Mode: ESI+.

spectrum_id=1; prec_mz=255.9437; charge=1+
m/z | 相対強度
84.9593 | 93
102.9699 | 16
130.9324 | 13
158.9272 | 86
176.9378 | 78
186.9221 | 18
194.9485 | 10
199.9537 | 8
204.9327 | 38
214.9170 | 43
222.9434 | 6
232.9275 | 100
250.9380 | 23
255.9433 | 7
Likely inorganic or metal-containing ion. Retention 856 s. Collision energy 35.

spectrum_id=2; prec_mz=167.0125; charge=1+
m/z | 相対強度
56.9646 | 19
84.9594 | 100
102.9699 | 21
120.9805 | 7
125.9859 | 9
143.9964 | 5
Likely inorganic or metal-containing ion. Retention 859 s. Collision energy 35.

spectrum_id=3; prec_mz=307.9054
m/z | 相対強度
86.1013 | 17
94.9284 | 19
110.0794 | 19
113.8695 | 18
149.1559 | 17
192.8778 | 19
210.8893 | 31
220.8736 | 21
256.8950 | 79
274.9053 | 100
Likely inorganic or metal-containing ion. Retention 861 s. Collision energy 35.

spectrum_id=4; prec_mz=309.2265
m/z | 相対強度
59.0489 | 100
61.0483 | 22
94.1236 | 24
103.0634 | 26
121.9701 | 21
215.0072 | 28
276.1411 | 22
[M+H]+ of C15H32O6; best candidate, uncertain: PPG (5), CC(O)COC(C)COC(C)COC(C)COC(C)CO. Much of the strong signal is not assigned to this ion. Retention 860 s. Collision energy 35.

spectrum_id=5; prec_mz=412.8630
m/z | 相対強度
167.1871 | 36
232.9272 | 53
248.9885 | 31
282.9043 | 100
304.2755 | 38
Likely inorganic or metal-containing ion. A better scan would help confirm this. Retention 860 s. Collision energy 35.

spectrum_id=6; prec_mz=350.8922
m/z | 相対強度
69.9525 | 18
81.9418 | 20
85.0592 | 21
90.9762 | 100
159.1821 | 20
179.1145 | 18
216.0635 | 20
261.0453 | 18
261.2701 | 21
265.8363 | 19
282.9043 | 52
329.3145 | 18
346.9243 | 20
Likely inorganic or metal-containing ion. A better scan would help confirm this. Retention 857 s. Collision energy 35.

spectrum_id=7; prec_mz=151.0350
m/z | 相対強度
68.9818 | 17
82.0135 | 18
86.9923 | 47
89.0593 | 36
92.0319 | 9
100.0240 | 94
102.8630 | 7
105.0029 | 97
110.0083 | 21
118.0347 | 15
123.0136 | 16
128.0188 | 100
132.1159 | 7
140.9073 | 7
Probably not a sample metabolite as such: magnesium adduct ion, MgC5H7N2O2+. The spectrum may be mixed. Retention 856 s. Collision energy 35.

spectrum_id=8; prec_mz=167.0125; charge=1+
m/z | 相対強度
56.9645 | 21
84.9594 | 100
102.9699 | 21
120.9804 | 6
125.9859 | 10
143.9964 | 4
Likely inorganic or metal-containing ion. Retention 856 s. Collision energy 35.

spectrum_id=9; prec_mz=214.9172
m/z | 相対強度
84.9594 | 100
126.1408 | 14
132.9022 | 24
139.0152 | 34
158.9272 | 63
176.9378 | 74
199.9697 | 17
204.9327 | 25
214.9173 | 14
Likely inorganic or metal-containing ion. Retention 860 s. Collision energy 35.

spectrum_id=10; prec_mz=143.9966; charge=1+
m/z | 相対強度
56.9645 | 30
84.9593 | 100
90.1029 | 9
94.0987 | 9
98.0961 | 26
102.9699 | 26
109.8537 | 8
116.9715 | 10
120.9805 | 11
Likely inorganic or metal-containing ion. Retention 857 s. Collision energy 35.

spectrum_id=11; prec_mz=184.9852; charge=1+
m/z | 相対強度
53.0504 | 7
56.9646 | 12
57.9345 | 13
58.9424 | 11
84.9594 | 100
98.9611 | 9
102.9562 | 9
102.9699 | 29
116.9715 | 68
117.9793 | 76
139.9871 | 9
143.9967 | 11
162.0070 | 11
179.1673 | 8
Likely inorganic or metal-containing ion. Retention 857 s. Collision energy 35.

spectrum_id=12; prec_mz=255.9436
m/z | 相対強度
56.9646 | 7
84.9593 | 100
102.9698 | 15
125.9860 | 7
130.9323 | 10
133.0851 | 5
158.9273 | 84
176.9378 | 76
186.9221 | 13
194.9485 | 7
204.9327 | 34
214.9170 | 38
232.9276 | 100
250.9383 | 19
Likely inorganic or metal-containing ion. Retention 860 s. Collision energy 35.

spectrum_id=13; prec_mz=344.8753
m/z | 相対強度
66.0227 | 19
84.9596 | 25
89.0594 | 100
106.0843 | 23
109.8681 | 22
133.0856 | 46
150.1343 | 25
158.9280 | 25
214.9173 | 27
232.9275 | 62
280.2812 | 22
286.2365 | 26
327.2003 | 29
Likely inorganic or metal-containing ion. A better scan would help confirm this. The spectrum may be mixed. Retention 858 s. Collision energy 35.

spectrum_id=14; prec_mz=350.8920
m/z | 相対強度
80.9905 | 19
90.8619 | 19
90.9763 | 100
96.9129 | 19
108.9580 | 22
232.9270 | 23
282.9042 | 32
Likely inorganic or metal-containing ion. Retention 860 s. Collision energy 35.

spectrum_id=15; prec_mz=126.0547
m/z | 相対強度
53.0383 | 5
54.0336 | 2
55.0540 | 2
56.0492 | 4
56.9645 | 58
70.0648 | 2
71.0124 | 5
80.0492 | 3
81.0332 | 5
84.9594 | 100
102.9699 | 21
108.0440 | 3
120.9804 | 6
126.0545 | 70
Main product ions: 71.0124 C3H3O2+, 53.0383 C4H5+. The ion is C6H8NO2+. Much of the strong signal is not assigned to this ion. The spectrum may be mixed. Retention 859 s. Collision energy 35.

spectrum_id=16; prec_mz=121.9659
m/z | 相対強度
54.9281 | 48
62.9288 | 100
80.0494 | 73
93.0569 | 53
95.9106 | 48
Likely inorganic or metal-containing ion. Retention 859 s. Collision energy 35.

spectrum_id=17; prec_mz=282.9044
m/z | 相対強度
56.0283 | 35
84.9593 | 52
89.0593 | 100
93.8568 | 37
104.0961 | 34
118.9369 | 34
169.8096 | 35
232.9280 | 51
Likely inorganic or metal-containing ion. A better scan would help confirm this. Retention 858 s. Collision energy 35.

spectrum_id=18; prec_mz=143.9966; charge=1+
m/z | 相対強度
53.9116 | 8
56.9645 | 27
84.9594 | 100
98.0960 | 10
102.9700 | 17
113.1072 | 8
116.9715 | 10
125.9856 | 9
Likely inorganic or metal-containing ion. Retention 860 s. Collision energy 35.

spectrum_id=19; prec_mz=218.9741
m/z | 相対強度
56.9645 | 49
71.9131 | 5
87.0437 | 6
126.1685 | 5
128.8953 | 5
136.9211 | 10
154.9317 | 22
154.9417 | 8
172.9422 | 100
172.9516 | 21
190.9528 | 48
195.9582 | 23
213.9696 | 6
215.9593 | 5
Likely inorganic or metal-containing ion. Retention 858 s. Collision energy 35.

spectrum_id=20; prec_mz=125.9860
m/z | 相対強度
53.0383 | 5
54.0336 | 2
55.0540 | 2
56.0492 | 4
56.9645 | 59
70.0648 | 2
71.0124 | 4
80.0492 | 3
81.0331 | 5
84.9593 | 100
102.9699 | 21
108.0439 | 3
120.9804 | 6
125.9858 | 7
Probably not a sample metabolite as such: calcium adduct ion, CaC3H4NO2+. Retention 857 s. Collision energy 35.

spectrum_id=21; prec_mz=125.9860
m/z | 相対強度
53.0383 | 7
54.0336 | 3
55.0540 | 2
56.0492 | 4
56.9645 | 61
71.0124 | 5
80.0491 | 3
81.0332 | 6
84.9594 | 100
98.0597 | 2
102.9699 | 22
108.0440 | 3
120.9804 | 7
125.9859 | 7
Probably not a sample metabolite as such: calcium adduct ion, CaC3H4NO2+. Retention 860 s. Collision energy 35.

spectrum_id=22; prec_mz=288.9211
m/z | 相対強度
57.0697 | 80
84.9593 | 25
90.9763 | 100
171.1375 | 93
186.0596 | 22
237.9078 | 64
Unknown. Retention 859 s. Collision energy 35.

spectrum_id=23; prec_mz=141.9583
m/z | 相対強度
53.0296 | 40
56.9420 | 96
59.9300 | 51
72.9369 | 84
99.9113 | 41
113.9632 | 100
Likely inorganic or metal-containing ion. Retention 860 s. Collision energy 35.

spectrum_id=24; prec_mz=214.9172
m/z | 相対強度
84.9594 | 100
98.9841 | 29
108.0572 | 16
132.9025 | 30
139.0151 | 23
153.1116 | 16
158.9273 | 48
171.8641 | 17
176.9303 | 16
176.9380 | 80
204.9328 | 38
Likely inorganic or metal-containing ion. Retention 857 s. Collision energy 35.

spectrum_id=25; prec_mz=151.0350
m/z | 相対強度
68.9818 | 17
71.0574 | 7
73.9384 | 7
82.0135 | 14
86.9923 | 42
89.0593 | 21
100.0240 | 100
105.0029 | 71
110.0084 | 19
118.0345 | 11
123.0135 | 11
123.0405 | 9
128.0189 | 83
Probably not a sample metabolite as such: magnesium adduct ion, MgC5H7N2O2+. The spectrum may be mixed. Retention 859 s. Collision energy 35.

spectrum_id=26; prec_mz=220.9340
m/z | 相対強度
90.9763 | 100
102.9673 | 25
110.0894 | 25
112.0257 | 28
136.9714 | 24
Likely inorganic or metal-containing ion. Retention 857 s. Collision energy 35.

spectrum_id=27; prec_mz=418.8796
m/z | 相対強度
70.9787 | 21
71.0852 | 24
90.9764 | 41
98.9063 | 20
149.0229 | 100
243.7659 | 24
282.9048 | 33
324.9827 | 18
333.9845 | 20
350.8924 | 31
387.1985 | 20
Likely inorganic or metal-containing ion. The spectrum may be mixed. Retention 859 s. Collision energy 35.

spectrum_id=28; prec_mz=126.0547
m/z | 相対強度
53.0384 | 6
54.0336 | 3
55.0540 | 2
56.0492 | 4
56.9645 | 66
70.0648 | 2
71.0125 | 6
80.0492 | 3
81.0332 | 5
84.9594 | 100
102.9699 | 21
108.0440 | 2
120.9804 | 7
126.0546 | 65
The ion is C6H8NO2+. Much of the strong signal is not assigned to this ion. The spectrum may be mixed. Retention 856 s. Collision energy 35.

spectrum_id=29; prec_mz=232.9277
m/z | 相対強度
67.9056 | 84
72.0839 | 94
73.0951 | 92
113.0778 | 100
Tentative composition C5H3ClNaO5S+. Another ion of the same compound would help confirm this. Much of the strong signal is not assigned to this ion. Retention 858 s. Collision energy 35.

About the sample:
Source: Homo sapiens
MS platform: Obitrap ID-X Tribrid
Time: 219 days post-mortem
Material: tibial bone
Method: HILIC, positive ESI, metabolomics
Clinical group: deceased body donor
Decomposition stage: Skeletonised
Study: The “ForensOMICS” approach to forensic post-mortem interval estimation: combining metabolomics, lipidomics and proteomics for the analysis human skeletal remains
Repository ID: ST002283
